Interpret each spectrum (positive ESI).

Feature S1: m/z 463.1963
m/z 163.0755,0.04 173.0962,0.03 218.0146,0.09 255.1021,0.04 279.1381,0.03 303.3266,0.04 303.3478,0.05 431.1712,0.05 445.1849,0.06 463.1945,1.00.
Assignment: Neutral losses: CH4O to 431.1712. Fragments with one fitting formula: 173.0962 C12H13O+. Retention time: 554 s.

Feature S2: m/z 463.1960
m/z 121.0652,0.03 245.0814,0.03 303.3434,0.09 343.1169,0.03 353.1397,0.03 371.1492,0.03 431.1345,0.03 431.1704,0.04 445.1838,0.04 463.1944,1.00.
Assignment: Neutral losses: CH4O to 431.1704. Fragments with one fitting formula: 121.0652 C8H9O+. Retention time: 560 s.

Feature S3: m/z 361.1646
m/z 227.1067,0.09[C15H15O2+ loss of C5H10O4] 241.0862,0.08[C15H13O3+ loss of C5H12O3] 241.1224,0.11[C16H17O2+ loss of C4H8O4] 255.1017,0.08[C16H15O3+ loss of C4H10O3] 301.1058,0.11 301.1425,0.15 315.1582,0.10 329.1361,0.09 343.1529,0.11 361.1638,1.00[C20H25O6+ (precursor)].
Assignment: Ion C20H25O6+, likely [M+H]+ of C20H24O6; structure open. Confidence 0.90. Retention time: 554 s.

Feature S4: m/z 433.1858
m/z 220.7903,0.04 253.1230,0.05[C17H17O2+ loss of C6H12O6] 281.1179,0.04[C18H17O3+ loss of C5H12O5] 285.1126,0.04[C17H17O4+ loss of C6H12O4] 313.1439,0.05[C19H21O4+ loss of C4H8O4] 355.1541,0.04[C21H23O5+ loss of C2H6O3] 373.1627,0.06 401.1608,0.05[C22H25O7+ loss of CH4O] 415.1750,0.07[C23H27O7+ loss of H2O] 433.1842,1.00[C23H29O8+ (precursor)].
Assignment: Ion C23H29O8+, likely [M+H]+ of C23H28O8; structure open. Confidence 0.84. Retention time: 562 s.
Ranked candidates for C23H28O8 [M+H]+: Salvinorin A, COC(=O)C1CC(OC(C)=O)C(=O)C2C1(C)CCC1C(=O)OC(c3ccoc3)CC12C (29%); C=C(C)C1CCC2=CC(CC(C)(O)C(OC(C)=O)c3cc(C(=O)OC)c(o3)C1)OC2=O (5%); COC(=O)C1=C(OC)C(=O)C2C3(C)C(=O)C(OC)=CC(C)C3CC3OC(=O)CC1C32C (in silico) (4%); not listed (62%)

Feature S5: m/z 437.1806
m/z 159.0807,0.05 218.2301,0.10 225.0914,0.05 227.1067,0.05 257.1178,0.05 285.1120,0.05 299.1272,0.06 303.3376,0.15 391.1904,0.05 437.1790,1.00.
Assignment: Neutral losses: C6H12O6 to 257.1178. Retention time: 548 s.

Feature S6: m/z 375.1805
m/z 227.1069,0.11[C15H15O2+ loss of C6H12O4] 241.1227,0.10[C16H17O2+ loss of C5H10O4] 255.1016,0.11[C16H15O3+ loss of C5H12O3] 269.1174,0.11[C17H17O3+ loss of C4H10O3] 297.1124,0.09[C18H17O4+ loss of C3H10O2] 297.1489,0.09[C19H21O3+ loss of C2H6O3] 315.1207,0.17 315.1570,0.15 357.1684,0.11 375.1795,1.00[C21H27O6+ (precursor)].
Assignment: Ion C21H27O6+, likely [M+H]+ of C21H26O6; structure open. Confidence 0.72. Retention time: 560 s.

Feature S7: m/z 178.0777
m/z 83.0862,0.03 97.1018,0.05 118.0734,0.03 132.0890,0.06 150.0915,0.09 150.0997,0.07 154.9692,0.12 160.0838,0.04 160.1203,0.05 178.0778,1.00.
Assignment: No annotation. Retention time: 539 s.

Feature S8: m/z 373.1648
m/z 253.1225,0.10[C17H17O2+ loss of C4H8O4] 267.1380,0.10[C18H19O2+ loss of C3H6O4] 281.1171,0.08[C18H17O3+ loss of C3H8O3] 295.1332,0.09[C19H19O3+ loss of C2H6O3] 313.1057,0.10 313.1424,0.18 327.1584,0.10 341.1367,0.08 355.1533,0.09 373.1638,1.00[C21H25O6+ (precursor)].
Assignment: Tentative composition C21H25O6+. Confidence 0.88. Retention time: 552 s.

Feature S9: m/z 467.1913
m/z 93.0705,0.11[C7H9+] 145.1013,0.10[C11H13+] 165.0911,0.10[C10H13O2+] 173.0963,0.09[C12H13O+] 201.0912,0.09[C13H13O2+] 219.1793,0.13 265.1233,0.11 303.3481,0.11 421.1645,0.09 467.1903,1.00[C23H31O10+ (precursor)].
Assignment: Tentative composition C23H31O10+. This scan alone may not settle the call. Confidence 0.70. Retention time: 563 s.

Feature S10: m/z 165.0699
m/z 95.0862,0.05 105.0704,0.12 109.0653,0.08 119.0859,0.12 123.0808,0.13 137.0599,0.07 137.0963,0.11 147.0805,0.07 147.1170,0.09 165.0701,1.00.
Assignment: Unassigned. Retention time: 562 s.

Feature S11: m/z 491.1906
m/z 121.0651,0.04[C8H9O+] 147.0812,0.04[C10H11O+] 149.0964,0.04[C10H13O+] 303.3346,0.04 353.1390,0.05[C21H21O5+ loss of C4H10O5] 385.1660,0.05[C22H25O6+ loss of C3H6O4] 431.1364,0.04 459.1627,0.04 473.1818,0.06[C25H29O9+ loss of H2O] 491.1896,1.00[C25H31O10+ (precursor)].
Assignment: Tentative composition C25H31O10+. Confidence 0.57. Retention time: 542 s.

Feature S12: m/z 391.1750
m/z 271.0969,0.09[C16H15O4+ loss of C5H12O3] 285.1120,0.08[C17H17O4+ loss of C4H10O3] 299.1288,0.08[C18H19O4+ loss of C3H8O3] 313.1425,0.09 331.1150,0.10 331.1519,0.14 359.1097,0.10 359.1461,0.10 373.1619,0.09 391.1741,1.00[C21H27O7+ (precursor)].
Assignment: Ion C21H27O7+, likely [M+H]+ of C21H26O7; structure open. This scan alone may not settle the call. Confidence 0.83. Retention time: 545 s.
Ranked candidates for C21H26O7 [M+H]+: Salvinorin B, COC(=O)C1CC(O)C(=O)C2C1(C)CCC1C(=O)OC(c3ccoc3)CC12C (41%); COC1C(=O)C=C(C)C2CC3OC(=O)CC4C(C)C(=O)C5(O)OCC34C5C21C (3%); not listed (56%)

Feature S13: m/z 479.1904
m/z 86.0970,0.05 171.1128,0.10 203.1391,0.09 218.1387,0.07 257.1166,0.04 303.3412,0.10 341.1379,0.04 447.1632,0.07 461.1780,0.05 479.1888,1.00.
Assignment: Fragments with one fitting formula: 171.1128 C8H15N2O2+, 86.0970 C5H12N+. Possible markers: 86.0970 (leucine or isoleucine immonium). Retention time: 540 s.

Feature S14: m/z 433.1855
m/z 281.1170,0.04[C18H17O3+ loss of C5H12O5] 295.0968,0.05 299.1279,0.05[C18H19O4+ loss of C5H10O4] 303.3405,0.07 373.1273,0.05 373.1649,0.06[C21H25O6+ loss of C2H4O2] 401.1598,0.07[C22H25O7+ loss of CH4O] 415.1366,0.04 415.1748,0.06 433.1841,1.00[C23H29O8+ (precursor)].
Assignment: Ion C23H29O8+, likely [M+H]+ of C23H28O8; structure open. Confidence 0.85. Retention time: 542 s.
Ranked candidates for C23H28O8 [M+H]+: Salvinorin A, COC(=O)C1CC(OC(C)=O)C(=O)C2C1(C)CCC1C(=O)OC(c3ccoc3)CC12C (45%); CCC12CCC3C(=O)OC(c4ccoc4)CC3C1C(=O)C(OC(C)=O)CC2C(=O)OC (3%); not listed (52%)

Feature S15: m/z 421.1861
m/z 217.9183,0.08 255.1019,0.04[C16H15O3+ loss of C6H14O5] 269.1176,0.04[C17H17O3+ loss of C5H12O5] 283.1329,0.05[C18H19O3+ loss of C4H10O5] 301.1071,0.04[C17H17O5+ loss of C5H12O3] 303.3324,0.07 343.1541,0.04[C20H23O5+ loss of C2H6O3] 361.1655,0.04[C20H25O6+ loss of C2H4O2] 389.1598,0.05[C21H25O7+ loss of CH4O] 421.1842,1.00[C22H29O8+ (precursor)].
Assignment: Tentative composition C22H29O8+. Confidence 0.57. Retention time: 561 s.

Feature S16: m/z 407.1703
m/z 173.0962,0.61[C12H13O+] 189.0910,0.65[C12H13O2+] 201.0909,0.59[C13H13O2+] 218.2433,0.93 303.3435,1.00 307.1327,0.71[C20H19O3+ loss of CH8O5] 335.1642,0.70 349.1462,0.91 349.1800,0.87 381.1701,0.59.
Assignment: Tentative composition C21H27O8+. Confidence 0.54. Retention time: 557 s.

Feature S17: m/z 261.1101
m/z 159.0806,0.06[C11H11O+ loss of C2H7NaO3] 173.0963,0.08[C12H13O+ loss of CH5NaO3] 187.0755,0.06[C12H11O2+ loss of CH7NaO2] 187.1119,0.09[C13H15O+ loss of H3NaO3] 201.0912,0.18[C13H13O2+ loss of H5NaO2] 201.1274,0.10 215.1069,0.07 229.0861,0.06 233.1165,0.06 261.1101,1.00[C13H18NaO4+ (precursor)].
Assignment: Tentative composition C13H18NaO4+. Confidence 0.60. Retention time: 548 s.

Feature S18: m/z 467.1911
m/z 119.0860,0.10[C9H11+] 189.0918,0.11[C12H13O2+] 205.0860,0.10[C12H13O3+] 223.1120,0.10[C16H15O+] 227.1072,0.09[C15H15O2+] 257.1174,0.14[C16H17O3+] 303.3463,0.13 421.2011,0.10 449.2336,0.13 467.1901,1.00[C23H31O10+ (precursor)].
Assignment: Tentative composition C23H31O10+. Confidence 0.54. Retention time: 557 s.

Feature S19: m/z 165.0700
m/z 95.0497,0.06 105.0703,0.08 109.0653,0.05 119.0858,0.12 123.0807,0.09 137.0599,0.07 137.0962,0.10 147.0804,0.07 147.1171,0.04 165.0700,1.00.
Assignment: Not annotated. Retention time: 556 s.

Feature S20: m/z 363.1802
m/z 215.1067,0.13[C14H15O2+ loss of C6H12O4] 243.1019,0.17[C15H15O3+ loss of C5H12O3] 257.1172,0.15[C16H17O3+ loss of C4H10O3] 285.1125,0.14[C17H17O4+ loss of C3H10O2] 285.1486,0.13[C18H21O3+ loss of C2H6O3] 303.1224,0.26 317.1360,0.13 331.1153,0.16 345.1673,0.12 363.1795,1.00[C20H27O6+ (precursor)].
Assignment: Ion C20H27O6+, likely [M+H]+ of C20H26O6; structure open. Confidence 0.84. Retention time: 553 s.

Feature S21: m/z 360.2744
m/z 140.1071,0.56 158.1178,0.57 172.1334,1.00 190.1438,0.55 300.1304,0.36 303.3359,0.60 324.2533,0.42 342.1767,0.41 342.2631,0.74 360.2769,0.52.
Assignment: Ion C19H38NO5+, likely [M+H]+ of C19H37NO5; structure open. Retention time: 549 s.

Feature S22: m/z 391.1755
m/z 257.1173,0.08[C16H17O3+ loss of C5H10O4] 271.1320,0.07 285.1117,0.07 299.1268,0.07 303.3414,0.07 313.1428,0.09 331.1512,0.12 359.1469,0.09 373.1631,0.08 391.1739,1.00[C21H27O7+ (precursor)].
Assignment: Ion C21H27O7+, likely [M+H]+ of C21H26O7; structure open. This scan alone may not settle the call. Confidence 0.86. Retention time: 559 s.
Ranked candidates for C21H26O7 [M+H]+: Salvinorin B, COC(=O)C1CC(O)C(=O)C2C1(C)CCC1C(=O)OC(c3ccoc3)CC12C (41%); not listed (59%)

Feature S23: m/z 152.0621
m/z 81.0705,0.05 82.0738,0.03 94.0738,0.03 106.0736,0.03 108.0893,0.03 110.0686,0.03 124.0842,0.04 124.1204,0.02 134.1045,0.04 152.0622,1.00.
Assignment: Not annotated. Retention time: 552 s.

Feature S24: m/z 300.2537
m/z 100.1126,1.00[C6H14N+] 212.1160,0.14 240.1123,0.18 240.1479,0.17 254.1257,0.09 254.1618,0.10 268.1696,0.10 282.1204,0.10 282.1571,0.10 300.2532,0.09[C17H34NO3+ (precursor)].
Assignment: Tentative composition C17H34NO3+. Confidence 0.69. Retention time: 556 s.
Ranked candidates for C17H33NO3 [M+H]+: CCCCCCCCCC(=O)NC(CCCCC)C(=O)O (in silico) (12%); not listed (88%)

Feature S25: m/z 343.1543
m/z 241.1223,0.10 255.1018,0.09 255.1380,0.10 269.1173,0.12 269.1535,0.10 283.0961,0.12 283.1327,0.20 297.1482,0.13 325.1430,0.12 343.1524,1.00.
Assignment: Neutral losses: C2H4O2 to 283.1327, C2H2O3 to 269.1535. Retention time: 540 s.

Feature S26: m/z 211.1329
m/z 147.1169,0.08[C11H15+ loss of CH2O2 + H2O] 151.1119,0.09[C10H15O+ loss of C2H4O2] 155.0857,0.05 165.1275,0.10[C11H17O+ loss of CH2O2] 169.1013,0.07 183.0807,0.06 183.1171,0.10 183.1381,0.18[C11H19O2+ loss of CO] 193.1224,0.07[C12H17O2+ loss of H2O] 211.1332,1.00[C12H19O3+ (precursor)].
Assignment: Ion C12H19O3+, likely [M+H]+ of C12H18O3; structure open. Confidence 0.78. Retention time: 551 s.

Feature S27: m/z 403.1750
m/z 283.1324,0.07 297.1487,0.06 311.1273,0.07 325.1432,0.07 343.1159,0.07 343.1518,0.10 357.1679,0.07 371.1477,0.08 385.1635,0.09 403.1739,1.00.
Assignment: Ion C22H27O7+, likely [M+H]+ of C22H26O7; structure open. Retention time: 558 s.

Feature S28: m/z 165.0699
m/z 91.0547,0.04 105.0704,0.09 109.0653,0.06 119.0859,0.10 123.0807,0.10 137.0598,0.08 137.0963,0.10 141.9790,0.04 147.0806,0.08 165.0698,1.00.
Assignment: Fragments with one fitting formula: 91.0547 C7H7+. Possible markers: 91.0547 (benzyl or tropylium). Retention time: 545 s.

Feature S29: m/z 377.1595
m/z 257.1172,0.07[C16H17O3+ loss of C4H8O4] 271.1332,0.08[C17H19O3+ loss of C3H6O4] 285.1122,0.07[C17H17O4+ loss of C3H8O3] 299.1272,0.09 303.1201,0.06 317.1364,0.10 331.1512,0.06 345.1304,0.07 359.1473,0.09 377.1582,1.00[C20H25O7+ (precursor)].
Assignment: Ion C20H25O7+, likely [M+H]+ of C20H24O7; structure open. Confidence 0.74. Retention time: 547 s.

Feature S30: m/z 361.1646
m/z 227.1068,0.10[C15H15O2+ loss of C5H10O4] 241.1224,0.09[C16H17O2+ loss of C4H8O4] 283.1324,0.09 287.1267,0.09 301.1057,0.11 301.1423,0.16 315.1580,0.11 329.1359,0.09 343.1533,0.12 361.1636,1.00[C20H25O6+ (precursor)].
Assignment: Ion C20H25O6+, likely [M+H]+ of C20H24O6; structure open. Confidence 0.89. Retention time: 547 s.

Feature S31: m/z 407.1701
m/z 227.1069,0.05[C15H15O2+ loss of C6H12O6] 255.1018,0.05[C16H15O3+ loss of C5H12O5] 269.1174,0.05[C17H17O3+ loss of C4H10O5] 283.1330,0.05[C18H19O3+ loss of C3H8O5] 297.1129,0.05[C18H17O4+ loss of C3H10O4] 315.1228,0.05[C18H19O5+ loss of C3H8O3] 329.1383,0.06[C19H21O5+ loss of C2H6O3] 347.1456,0.07 375.1446,0.06[C20H23O7+ loss of CH4O] 407.1688,1.00[C21H27O8+ (precursor)].
Assignment: Ion C21H27O8+, likely [M+H]+ of C21H26O8; structure open. Confidence 0.78. Retention time: 551 s.
Ranked candidates for C21H26O8 [M+H]+: Ailantinol A, COC(=O)C(C)C1CC(=O)OC2CC3C(C)=CC(=O)C(O)C3(C)C3C(=O)OCC213 (37%); not listed (63%)

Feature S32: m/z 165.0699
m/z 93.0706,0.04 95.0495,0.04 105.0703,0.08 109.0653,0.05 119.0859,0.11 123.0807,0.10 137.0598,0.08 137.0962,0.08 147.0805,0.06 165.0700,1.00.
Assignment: No confident match or formula. Retention time: 540 s.

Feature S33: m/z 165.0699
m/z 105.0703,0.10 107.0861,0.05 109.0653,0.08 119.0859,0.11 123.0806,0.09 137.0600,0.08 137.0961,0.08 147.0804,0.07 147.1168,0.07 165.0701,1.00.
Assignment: No confident match or formula. Retention time: 551 s.

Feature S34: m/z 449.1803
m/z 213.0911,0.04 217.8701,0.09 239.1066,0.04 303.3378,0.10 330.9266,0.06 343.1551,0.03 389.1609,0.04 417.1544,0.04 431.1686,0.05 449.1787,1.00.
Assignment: Neutral losses: CH4O to 417.1544, C2H4O2 to 389.1609. Retention time: 558 s.

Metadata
Listed for the study as a whole: Synechococcus, environmental samples
MS platform: Orbitrap QExactive HF
Preparation in this study: Solid-phase extracted DOM and algal extracts, reversed-phase LC, Orbitrap Q Exactive HF, positive mode MS2.
Material: mixture of algal extract and marine DOM
Study: DOM Interlab-LCMS 2021 - lab15
Tags: DOM, Interlab Study
MassIVE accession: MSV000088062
